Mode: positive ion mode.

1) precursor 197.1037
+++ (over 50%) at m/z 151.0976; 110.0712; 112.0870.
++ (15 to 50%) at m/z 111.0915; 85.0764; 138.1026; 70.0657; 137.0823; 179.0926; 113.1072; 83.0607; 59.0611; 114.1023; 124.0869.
Likely formula C8H12N4O2 ([M+H]+, ion C8H13N4O2+). Estimated probability 0.80. Observed at 7.0 min.
Annotated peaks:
- 179.0926 = C8H11N4O+ (H2O lost)
- 151.0976 = C7H11N4+ (CH2O2 lost)
- 138.1026 = C7H12N3+ (CHNO2 lost)
- 137.0823 = C6H9N4+ (C2H4O2 lost)
- 124.0869 = C6H10N3+ (C2H3NO2 lost)
- 114.1023 = C5H12N3+ (C3HNO2 lost)
- 113.1072 = C6H13N2+ (C2N2O2 lost)
- 112.0870 = C5H10N3+ (C3H3NO2 lost)
- 111.0915 = C6H11N2+ (C2H2N2O2 lost)
- 110.0712 = C5H8N3+ (C3H5NO2 lost)
- 85.0764 = C4H9N2+
- 83.0607 = C4H7N2+
- 70.0657 = C4H8N+
- 59.0611 = C2H7N2+
Possible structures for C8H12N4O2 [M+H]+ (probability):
- 2-acetamido-3-(1H-imidazol-5-yl)propanamide, CC(=O)NC(Cc1cnc[nH]1)C(N)=O (9%)
- N-acetyl-2-amino-3-(1H-imidazol-5-yl)propanamide, CC(=O)NC(=O)C(N)Cc1cnc[nH]1 (6%)
- CC(=N)NC(Cc1cnc[nH]1)C(=O)O (in silico) (3%)
- something else (82%)

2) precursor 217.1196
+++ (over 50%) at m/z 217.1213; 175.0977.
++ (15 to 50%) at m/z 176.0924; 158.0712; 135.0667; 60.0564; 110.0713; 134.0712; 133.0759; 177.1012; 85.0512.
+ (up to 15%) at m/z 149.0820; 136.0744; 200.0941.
Ion formula probably C10H13N6+. Estimated probability 0.74. Observed at 7.0 min.
Annotated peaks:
- 217.1213 = C10H13N6+ (precursor)
- 200.0941 = C10H10N5+ (NH3 lost)
- 176.0924 = C8H10N5+ (C2H3N lost)
- 175.0977 = C9H11N4+ (CH2N2 lost)
- 158.0712 = C9H8N3+ (CH5N3 lost)
- 149.0820 = C7H9N4+ (C3H4N2 lost)
- 135.0667 = C6H7N4+ (C4H6N2 lost)
- 134.0712 = C7H8N3+ (C3H5N3 lost)
- 133.0759 = C8H9N2+ (C2H4N4 lost)
- 110.0713 = C5H8N3+

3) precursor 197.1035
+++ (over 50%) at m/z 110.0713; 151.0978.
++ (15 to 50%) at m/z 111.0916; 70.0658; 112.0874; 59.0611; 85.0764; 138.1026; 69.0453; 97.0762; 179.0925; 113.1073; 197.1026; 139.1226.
Ion formula probably C8H13N4O2+. Estimated probability 0.88. Observed at 6.9 min.
Annotated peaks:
- 197.1026 = C8H13N4O2+ (precursor)
- 179.0925 = C8H11N4O+ (H2O lost)
- 151.0978 = C7H11N4+ (CH2O2 lost)
- 138.1026 = C7H12N3+ (CHNO2 lost)
- 113.1073 = C6H13N2+ (C2N2O2 lost)
- 112.0874 = C5H10N3+ (C3H3NO2 lost)
- 111.0916 = C6H11N2+ (C2H2N2O2 lost)
- 110.0713 = C5H8N3+ (C3H5NO2 lost)
- 97.0762 = C5H9N2+
- 85.0764 = C4H9N2+
- 70.0658 = C4H8N+
- 69.0453 = C3H5N2+
- 59.0611 = C2H7N2+

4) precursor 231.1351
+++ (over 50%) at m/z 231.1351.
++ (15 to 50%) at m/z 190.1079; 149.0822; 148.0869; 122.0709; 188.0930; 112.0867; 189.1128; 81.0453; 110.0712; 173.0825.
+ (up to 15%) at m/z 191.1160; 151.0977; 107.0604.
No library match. Ranked ion formulas (unconfirmed): C11H15N6+ (score 0.65, explains 100%); C10H19N2O4+ (score 0.21, explains 84%). If C11H15N6+: peaks explained: 190.1079 C9H12N5+, 189.1128 C10H13N4+, 188.0930 C9H10N5+, 173.0825 C9H9N4+, 151.0977 C7H11N4+, 149.0822 C7H9N4+, 148.0869 C8H10N3+, 122.0709 C6H8N3+, 112.0867 C5H10N3+, 110.0712 C5H8N3+, 107.0604 C6H7N2+, 81.0453 C4H5N2+. Observed at 7.2 min.

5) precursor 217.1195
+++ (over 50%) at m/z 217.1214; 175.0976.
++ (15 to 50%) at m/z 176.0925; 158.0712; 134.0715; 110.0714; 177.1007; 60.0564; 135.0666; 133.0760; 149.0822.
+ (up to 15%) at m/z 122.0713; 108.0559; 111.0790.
Ion formula probably C10H13N6+. Estimated probability 0.81. Observed at 7.1 min.
Annotated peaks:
- 217.1214 = C10H13N6+ (precursor)
- 176.0925 = C8H10N5+ (C2H3N lost)
- 175.0976 = C9H11N4+ (CH2N2 lost)
- 158.0712 = C9H8N3+ (CH5N3 lost)
- 149.0822 = C7H9N4+ (C3H4N2 lost)
- 135.0666 = C6H7N4+ (C4H6N2 lost)
- 134.0715 = C7H8N3+ (C3H5N3 lost)
- 133.0760 = C8H9N2+ (C2H4N4 lost)
- 122.0713 = C6H8N3+ (C4H5N3 lost)
- 110.0714 = C5H8N3+
- 108.0559 = C5H6N3+

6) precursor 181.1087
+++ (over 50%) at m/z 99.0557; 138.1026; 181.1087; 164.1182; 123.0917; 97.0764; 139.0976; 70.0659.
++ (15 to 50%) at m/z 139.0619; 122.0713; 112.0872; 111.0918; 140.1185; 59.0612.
Likely formula C8H12N4O ([M+H]+, ion C8H13N4O+). Estimated probability 0.83. Observed at 7.0 min.
Annotated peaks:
- 181.1087 = C8H13N4O+ (precursor)
- 139.0976 = C6H11N4+ (C2H2O lost)
- 139.0619 = C5H7N4O+ (C3H6 lost)
- 138.1026 = C7H12N3+ (HNCO lost)
- 123.0917 = C7H11N2+ (CH2N2O lost)
- 122.0713 = C6H8N3+ (C2H5NO lost)
- 112.0872 = C5H10N3+ (C3H3NO lost)
- 111.0918 = C6H11N2+ (C2H2N2O lost)
- 99.0557 = C4H7N2O+ (C4H6N2 lost)
- 97.0764 = C5H9N2+ (C3H4N2O lost)
- 70.0659 = C4H8N+
- 59.0612 = C2H7N2+

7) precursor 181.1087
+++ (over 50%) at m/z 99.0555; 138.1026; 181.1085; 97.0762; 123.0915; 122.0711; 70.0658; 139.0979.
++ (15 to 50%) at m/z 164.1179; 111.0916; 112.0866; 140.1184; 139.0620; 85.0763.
Likely formula C8H12N4O ([M+H]+, ion C8H13N4O+). Estimated probability 0.83. Observed at 7.0 min.
Annotated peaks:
- 181.1085 = C8H13N4O+ (precursor)
- 139.0979 = C6H11N4+ (C2H2O lost)
- 139.0620 = C5H7N4O+ (C3H6 lost)
- 138.1026 = C7H12N3+ (HNCO lost)
- 123.0915 = C7H11N2+ (CH2N2O lost)
- 122.0711 = C6H8N3+ (C2H5NO lost)
- 112.0866 = C5H10N3+ (C3H3NO lost)
- 111.0916 = C6H11N2+ (C2H2N2O lost)
- 99.0555 = C4H7N2O+ (C4H6N2 lost)
- 97.0762 = C5H9N2+ (C3H4N2O lost)
- 85.0763 = C4H9N2+ (C4H4N2O lost)
- 70.0658 = C4H8N+

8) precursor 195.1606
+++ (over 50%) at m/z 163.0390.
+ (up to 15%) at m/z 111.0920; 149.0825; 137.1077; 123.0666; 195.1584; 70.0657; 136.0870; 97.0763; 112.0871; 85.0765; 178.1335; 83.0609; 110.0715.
Ion formula probably C10H19N4+. Some main peaks are unassigned, so the spectrum may be mixed. Observed at 6.9 min.

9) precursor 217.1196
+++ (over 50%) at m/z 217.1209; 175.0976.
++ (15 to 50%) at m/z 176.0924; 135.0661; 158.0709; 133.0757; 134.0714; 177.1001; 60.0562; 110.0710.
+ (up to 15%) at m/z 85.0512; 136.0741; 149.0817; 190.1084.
Ion formula probably C10H13N6+. Estimated probability 0.74. Observed at 7.1 min.
Annotated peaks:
- 217.1209 = C10H13N6+ (precursor)
- 190.1084 = C9H12N5+ (HCN lost)
- 176.0924 = C8H10N5+ (C2H3N lost)
- 175.0976 = C9H11N4+ (CH2N2 lost)
- 158.0709 = C9H8N3+ (CH5N3 lost)
- 149.0817 = C7H9N4+ (C3H4N2 lost)
- 135.0661 = C6H7N4+ (C4H6N2 lost)
- 134.0714 = C7H8N3+ (C3H5N3 lost)
- 133.0757 = C8H9N2+ (C2H4N4 lost)
- 110.0710 = C5H8N3+

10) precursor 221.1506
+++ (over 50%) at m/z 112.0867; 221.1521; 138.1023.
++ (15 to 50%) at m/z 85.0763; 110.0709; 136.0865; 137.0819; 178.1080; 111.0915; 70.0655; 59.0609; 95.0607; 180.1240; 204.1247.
Likely formula C10H16N6 ([M+H]+, ion C10H17N6+). Estimated probability 0.81. Observed at 7.1 min.
Annotated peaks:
- 221.1521 = C10H17N6+ (precursor)
- 204.1247 = C10H14N5+ (NH3 lost)
- 180.1240 = C8H14N5+ (C2H3N lost)
- 178.1080 = C8H12N5+ (C2H5N lost)
- 138.1023 = C7H12N3+ (C3H5N3 lost)
- 137.0819 = C6H9N4+ (C4H8N2 lost)
- 136.0865 = C7H10N3+ (C3H7N3 lost)
- 112.0867 = C5H10N3+
- 111.0915 = C6H11N2+
- 110.0709 = C5H8N3+
- 95.0607 = C5H7N2+
- 85.0763 = C4H9N2+
- 70.0655 = C4H8N+
- 59.0609 = C2H7N2+

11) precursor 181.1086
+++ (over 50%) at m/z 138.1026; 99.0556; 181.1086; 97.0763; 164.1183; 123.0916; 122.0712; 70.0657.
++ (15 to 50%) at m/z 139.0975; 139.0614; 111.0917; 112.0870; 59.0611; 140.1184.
Likely formula C8H12N4O ([M+H]+, ion C8H13N4O+). Estimated probability 0.83. Observed at 7.1 min.
Annotated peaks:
- 181.1086 = C8H13N4O+ (precursor)
- 139.0975 = C6H11N4+ (C2H2O lost)
- 139.0614 = C5H7N4O+ (C3H6 lost)
- 138.1026 = C7H12N3+ (HNCO lost)
- 123.0916 = C7H11N2+ (CH2N2O lost)
- 122.0712 = C6H8N3+ (C2H5NO lost)
- 112.0870 = C5H10N3+ (C3H3NO lost)
- 111.0917 = C6H11N2+ (C2H2N2O lost)
- 99.0556 = C4H7N2O+ (C4H6N2 lost)
- 97.0763 = C5H9N2+ (C3H4N2O lost)
- 70.0657 = C4H8N+
- 59.0611 = C2H7N2+

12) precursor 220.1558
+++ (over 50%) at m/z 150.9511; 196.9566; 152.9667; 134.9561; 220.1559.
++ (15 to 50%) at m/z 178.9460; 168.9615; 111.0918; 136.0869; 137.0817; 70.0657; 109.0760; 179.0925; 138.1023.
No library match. No confident formula. By mass alone: 111.0918 C6H11N2+, 109.0760 C6H9N2+, 70.0657 C4H8N+. Observed at 7.1 min.

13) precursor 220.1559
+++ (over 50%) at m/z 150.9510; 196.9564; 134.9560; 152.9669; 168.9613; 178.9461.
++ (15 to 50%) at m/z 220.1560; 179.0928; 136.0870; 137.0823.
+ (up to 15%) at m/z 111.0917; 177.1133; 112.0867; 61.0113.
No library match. No confident formula. By mass alone: 111.0917 C6H11N2+. Observed at 6.9 min.

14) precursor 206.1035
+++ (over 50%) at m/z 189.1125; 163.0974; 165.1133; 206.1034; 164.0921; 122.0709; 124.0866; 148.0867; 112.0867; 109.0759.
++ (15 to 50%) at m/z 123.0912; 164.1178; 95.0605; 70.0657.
The ion is C9H12N5O+. Another ion of the same compound would help confirm this. Estimated probability 0.91. Observed at 6.9 min.
Annotated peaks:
- 206.1034 = C9H12N5O+ (precursor)
- 164.0921 = C7H10N5+ (C2H2O lost)
- 163.0974 = C8H11N4+ (HNCO lost)
- 148.0867 = C8H10N3+ (CH2N2O lost)
- 124.0866 = C6H10N3+ (C3H2N2O lost)
- 123.0912 = C7H11N2+ (C2HN3O lost)
- 122.0709 = C6H8N3+ (C3H4N2O lost)
- 112.0867 = C5H10N3+ (C4H2N2O lost)
- 109.0759 = C6H9N2+ (C3H3N3O lost)
- 95.0605 = C5H7N2+
- 70.0657 = C4H8N+

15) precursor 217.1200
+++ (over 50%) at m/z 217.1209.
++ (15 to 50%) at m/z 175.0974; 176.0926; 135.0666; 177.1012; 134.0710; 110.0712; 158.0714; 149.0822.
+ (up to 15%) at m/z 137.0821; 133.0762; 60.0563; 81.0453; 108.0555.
Ion formula probably C10H13N6+. Estimated probability 0.74. Observed at 7.2 min.
Annotated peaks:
- 217.1209 = C10H13N6+ (precursor)
- 176.0926 = C8H10N5+ (C2H3N lost)
- 175.0974 = C9H11N4+ (CH2N2 lost)
- 158.0714 = C9H8N3+ (CH5N3 lost)
- 149.0822 = C7H9N4+ (C3H4N2 lost)
- 137.0821 = C6H9N4+ (C4H4N2 lost)
- 135.0666 = C6H7N4+ (C4H6N2 lost)
- 134.0710 = C7H8N3+ (C3H5N3 lost)
- 133.0762 = C8H9N2+ (C2H4N4 lost)
- 110.0712 = C5H8N3+
- 108.0555 = C5H6N3+
- 81.0453 = C4H5N2+

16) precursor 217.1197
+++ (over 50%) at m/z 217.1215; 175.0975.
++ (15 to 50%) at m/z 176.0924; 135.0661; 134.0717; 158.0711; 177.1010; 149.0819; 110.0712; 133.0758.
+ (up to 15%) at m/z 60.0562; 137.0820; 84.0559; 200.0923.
Ion formula probably C10H13N6+. Estimated probability 0.74. Observed at 7.0 min.
Annotated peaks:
- 217.1215 = C10H13N6+ (precursor)
- 200.0923 = C10H10N5+ (NH3 lost)
- 176.0924 = C8H10N5+ (C2H3N lost)
- 175.0975 = C9H11N4+ (CH2N2 lost)
- 158.0711 = C9H8N3+ (CH5N3 lost)
- 149.0819 = C7H9N4+ (C3H4N2 lost)
- 137.0820 = C6H9N4+ (C4H4N2 lost)
- 135.0661 = C6H7N4+ (C4H6N2 lost)
- 134.0717 = C7H8N3+ (C3H5N3 lost)
- 133.0758 = C8H9N2+ (C2H4N4 lost)
- 110.0712 = C5H8N3+
- 84.0559 = C3H6N3+

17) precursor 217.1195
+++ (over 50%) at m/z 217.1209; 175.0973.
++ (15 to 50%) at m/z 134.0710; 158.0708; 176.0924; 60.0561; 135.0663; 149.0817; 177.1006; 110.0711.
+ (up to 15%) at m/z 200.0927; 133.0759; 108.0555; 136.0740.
Ion formula probably C10H13N6+. Estimated probability 0.81. Observed at 7.2 min.
Annotated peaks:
- 217.1209 = C10H13N6+ (precursor)
- 200.0927 = C10H10N5+ (NH3 lost)
- 176.0924 = C8H10N5+ (C2H3N lost)
- 175.0973 = C9H11N4+ (CH2N2 lost)
- 158.0708 = C9H8N3+ (CH5N3 lost)
- 149.0817 = C7H9N4+ (C3H4N2 lost)
- 135.0663 = C6H7N4+ (C4H6N2 lost)
- 134.0710 = C7H8N3+ (C3H5N3 lost)
- 133.0759 = C8H9N2+ (C2H4N4 lost)
- 110.0711 = C5H8N3+
- 108.0555 = C5H6N3+

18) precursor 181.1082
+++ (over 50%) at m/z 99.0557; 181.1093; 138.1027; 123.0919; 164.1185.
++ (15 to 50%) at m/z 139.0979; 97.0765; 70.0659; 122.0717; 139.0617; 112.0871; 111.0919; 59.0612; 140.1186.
Likely formula C8H12N4O ([M+H]+, ion C8H13N4O+). Estimated probability 0.83. Observed at 7.2 min.
Annotated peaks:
- 181.1093 = C8H13N4O+ (precursor)
- 139.0979 = C6H11N4+ (C2H2O lost)
- 139.0617 = C5H7N4O+ (C3H6 lost)
- 138.1027 = C7H12N3+ (HNCO lost)
- 123.0919 = C7H11N2+ (CH2N2O lost)
- 122.0717 = C6H8N3+ (C2H5NO lost)
- 112.0871 = C5H10N3+ (C3H3NO lost)
- 111.0919 = C6H11N2+ (C2H2N2O lost)
- 99.0557 = C4H7N2O+ (C4H6N2 lost)
- 97.0765 = C5H9N2+ (C3H4N2O lost)
- 70.0659 = C4H8N+
- 59.0612 = C2H7N2+

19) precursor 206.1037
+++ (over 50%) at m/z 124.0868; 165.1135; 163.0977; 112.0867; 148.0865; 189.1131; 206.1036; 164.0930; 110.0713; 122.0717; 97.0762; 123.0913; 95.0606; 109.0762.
Ion formula probably C9H12N5O+. Another ion of the same compound would help confirm this. Estimated probability 0.87. Observed at 7.2 min.
Annotated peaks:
- 206.1036 = C9H12N5O+ (precursor)
- 164.0930 = C7H10N5+ (C2H2O lost)
- 163.0977 = C8H11N4+ (HNCO lost)
- 148.0865 = C8H10N3+ (CH2N2O lost)
- 124.0868 = C6H10N3+ (C3H2N2O lost)
- 123.0913 = C7H11N2+ (C2HN3O lost)
- 122.0717 = C6H8N3+ (C3H4N2O lost)
- 112.0867 = C5H10N3+ (C4H2N2O lost)
- 110.0713 = C5H8N3+ (C4H4N2O lost)
- 109.0762 = C6H9N2+ (C3H3N3O lost)
- 97.0762 = C5H9N2+
- 95.0606 = C5H7N2+

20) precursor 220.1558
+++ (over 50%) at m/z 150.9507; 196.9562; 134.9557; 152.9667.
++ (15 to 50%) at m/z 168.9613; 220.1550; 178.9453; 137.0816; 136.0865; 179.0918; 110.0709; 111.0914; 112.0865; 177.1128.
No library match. No confident formula. By mass alone: 111.0914 C6H11N2+. Observed at 7.1 min.

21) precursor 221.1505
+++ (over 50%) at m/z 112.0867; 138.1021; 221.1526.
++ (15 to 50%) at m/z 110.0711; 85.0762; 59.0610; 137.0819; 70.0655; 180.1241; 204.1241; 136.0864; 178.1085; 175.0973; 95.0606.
Likely formula C10H16N6 ([M+H]+, ion C10H17N6+). Estimated probability 0.81. Observed at 7.2 min.
Annotated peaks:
- 221.1526 = C10H17N6+ (precursor)
- 204.1241 = C10H14N5+ (NH3 lost)
- 180.1241 = C8H14N5+ (C2H3N lost)
- 178.1085 = C8H12N5+ (C2H5N lost)
- 175.0973 = C9H11N4+ (CH6N2 lost)
- 138.1021 = C7H12N3+ (C3H5N3 lost)
- 137.0819 = C6H9N4+ (C4H8N2 lost)
- 136.0864 = C7H10N3+ (C3H7N3 lost)
- 112.0867 = C5H10N3+
- 110.0711 = C5H8N3+
- 95.0606 = C5H7N2+
- 85.0762 = C4H9N2+
- 70.0655 = C4H8N+
- 59.0610 = C2H7N2+

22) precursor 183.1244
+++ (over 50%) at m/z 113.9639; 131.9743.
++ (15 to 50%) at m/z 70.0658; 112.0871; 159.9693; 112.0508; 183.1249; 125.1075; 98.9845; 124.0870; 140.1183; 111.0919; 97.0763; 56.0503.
Likely formula C8H14N4O ([M+H]+, ion C8H15N4O+). Estimated probability 0.83. Observed at 7.0 min.
Annotated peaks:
- 183.1249 = C8H15N4O+ (precursor)
- 140.1183 = C7H14N3+ (HNCO lost)
- 125.1075 = C7H13N2+ (CH2N2O lost)
- 124.0870 = C6H10N3+ (C2H5NO lost)
- 112.0871 = C5H10N3+ (C3H5NO lost)
- 112.0508 = C4H6N3O+ (C4H9N lost)
- 111.0919 = C6H11N2+ (C2H4N2O lost)
- 97.0763 = C5H9N2+ (C3H6N2O lost)
- 70.0658 = C4H8N+
- 56.0503 = C3H6N+

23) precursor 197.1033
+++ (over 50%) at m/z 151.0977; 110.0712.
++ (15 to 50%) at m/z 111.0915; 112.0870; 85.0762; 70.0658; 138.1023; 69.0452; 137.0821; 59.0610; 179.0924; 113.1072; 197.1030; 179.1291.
Ion formula probably C8H13N4O2+. Estimated probability 0.88. Observed at 7.1 min.
Annotated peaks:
- 197.1030 = C8H13N4O2+ (precursor)
- 179.0924 = C8H11N4O+ (H2O lost)
- 151.0977 = C7H11N4+ (CH2O2 lost)
- 138.1023 = C7H12N3+ (CHNO2 lost)
- 137.0821 = C6H9N4+ (C2H4O2 lost)
- 113.1072 = C6H13N2+ (C2N2O2 lost)
- 112.0870 = C5H10N3+ (C3H3NO2 lost)
- 111.0915 = C6H11N2+ (C2H2N2O2 lost)
- 110.0712 = C5H8N3+ (C3H5NO2 lost)
- 85.0762 = C4H9N2+
- 70.0658 = C4H8N+
- 69.0452 = C3H5N2+
- 59.0610 = C2H7N2+

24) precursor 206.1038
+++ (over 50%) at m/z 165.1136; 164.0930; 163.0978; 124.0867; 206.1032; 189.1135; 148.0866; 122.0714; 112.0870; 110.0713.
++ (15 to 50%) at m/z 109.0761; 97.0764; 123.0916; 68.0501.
The ion is C9H12N5O+. Another ion of the same compound would help confirm this. Estimated probability 0.90. Observed at 7.1 min.
Annotated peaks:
- 206.1032 = C9H12N5O+ (precursor)
- 164.0930 = C7H10N5+ (C2H2O lost)
- 163.0978 = C8H11N4+ (HNCO lost)
- 148.0866 = C8H10N3+ (CH2N2O lost)
- 124.0867 = C6H10N3+ (C3H2N2O lost)
- 123.0916 = C7H11N2+ (C2HN3O lost)
- 122.0714 = C6H8N3+ (C3H4N2O lost)
- 112.0870 = C5H10N3+ (C4H2N2O lost)
- 110.0713 = C5H8N3+ (C4H4N2O lost)
- 109.0761 = C6H9N2+ (C3H3N3O lost)
- 97.0764 = C5H9N2+
- 68.0501 = C4H6N+

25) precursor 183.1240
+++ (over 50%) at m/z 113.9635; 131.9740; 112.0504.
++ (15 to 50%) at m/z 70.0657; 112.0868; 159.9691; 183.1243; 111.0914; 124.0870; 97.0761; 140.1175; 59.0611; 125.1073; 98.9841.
Likely formula C8H14N4O ([M+H]+, ion C8H15N4O+). Estimated probability 0.83. Observed at 6.9 min.
Annotated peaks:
- 183.1243 = C8H15N4O+ (precursor)
- 140.1175 = C7H14N3+ (HNCO lost)
- 125.1073 = C7H13N2+ (CH2N2O lost)
- 124.0870 = C6H10N3+ (C2H5NO lost)
- 112.0868 = C5H10N3+ (C3H5NO lost)
- 112.0504 = C4H6N3O+ (C4H9N lost)
- 111.0914 = C6H11N2+ (C2H4N2O lost)
- 97.0761 = C5H9N2+ (C3H6N2O lost)
- 70.0657 = C4H8N+
- 59.0611 = C2H7N2+

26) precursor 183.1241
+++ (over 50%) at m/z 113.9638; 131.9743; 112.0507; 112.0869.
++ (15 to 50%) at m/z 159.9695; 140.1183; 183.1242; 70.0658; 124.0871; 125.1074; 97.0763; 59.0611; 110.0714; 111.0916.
Likely formula C8H14N4O ([M+H]+, ion C8H15N4O+). Estimated probability 0.80. Observed at 7.1 min.
Annotated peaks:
- 183.1242 = C8H15N4O+ (precursor)
- 140.1183 = C7H14N3+ (HNCO lost)
- 125.1074 = C7H13N2+ (CH2N2O lost)
- 124.0871 = C6H10N3+ (C2H5NO lost)
- 112.0869 = C5H10N3+ (C3H5NO lost)
- 112.0507 = C4H6N3O+ (C4H9N lost)
- 111.0916 = C6H11N2+ (C2H4N2O lost)
- 110.0714 = C5H8N3+ (C3H7NO lost)
- 97.0763 = C5H9N2+ (C3H6N2O lost)
- 70.0658 = C4H8N+
- 59.0611 = C2H7N2+

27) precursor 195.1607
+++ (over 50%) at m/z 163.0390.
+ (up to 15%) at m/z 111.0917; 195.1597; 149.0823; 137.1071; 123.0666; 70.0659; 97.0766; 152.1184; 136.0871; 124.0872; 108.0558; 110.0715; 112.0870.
Ion formula probably C10H19N4+. Some main peaks are unassigned, so the spectrum may be mixed. Observed at 7.1 min.

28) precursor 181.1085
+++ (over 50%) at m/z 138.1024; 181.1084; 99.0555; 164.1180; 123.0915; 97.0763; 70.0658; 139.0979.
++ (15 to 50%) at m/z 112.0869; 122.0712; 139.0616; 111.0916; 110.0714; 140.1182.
Likely formula C8H12N4O ([M+H]+, ion C8H13N4O+). Estimated probability 0.83. Observed at 6.9 min.
Annotated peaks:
- 181.1084 = C8H13N4O+ (precursor)
- 139.0979 = C6H11N4+ (C2H2O lost)
- 139.0616 = C5H7N4O+ (C3H6 lost)
- 138.1024 = C7H12N3+ (HNCO lost)
- 123.0915 = C7H11N2+ (CH2N2O lost)
- 122.0712 = C6H8N3+ (C2H5NO lost)
- 112.0869 = C5H10N3+ (C3H3NO lost)
- 111.0916 = C6H11N2+ (C2H2N2O lost)
- 110.0714 = C5H8N3+ (C3H5NO lost)
- 99.0555 = C4H7N2O+ (C4H6N2 lost)
- 97.0763 = C5H9N2+ (C3H4N2O lost)
- 70.0658 = C4H8N+

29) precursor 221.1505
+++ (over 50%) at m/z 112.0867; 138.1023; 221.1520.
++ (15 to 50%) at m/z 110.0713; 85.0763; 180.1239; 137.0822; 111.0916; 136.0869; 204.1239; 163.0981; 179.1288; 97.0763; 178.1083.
Likely formula C10H16N6 ([M+H]+, ion C10H17N6+). Estimated probability 0.81. Observed at 7.2 min.
Annotated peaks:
- 221.1520 = C10H17N6+ (precursor)
- 204.1239 = C10H14N5+ (NH3 lost)
- 180.1239 = C8H14N5+ (C2H3N lost)
- 179.1288 = C9H15N4+ (CH2N2 lost)
- 178.1083 = C8H12N5+ (C2H5N lost)
- 163.0981 = C8H11N4+ (C2H6N2 lost)
- 138.1023 = C7H12N3+ (C3H5N3 lost)
- 137.0822 = C6H9N4+ (C4H8N2 lost)
- 136.0869 = C7H10N3+ (C3H7N3 lost)
- 112.0867 = C5H10N3+
- 111.0916 = C6H11N2+
- 110.0713 = C5H8N3+
- 97.0763 = C5H9N2+
- 85.0763 = C4H9N2+

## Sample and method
MS platform: LTQ Orbitrap
Preparation in this study: Purified compounds analysed on an LTQ Orbitrap in positive mode.
Material: purified plant natural compounds
Method: LTQ Orbitrap, positive mode
Run type: standard
Data set: MSMS-Chooser-[PF077-STDS-01]
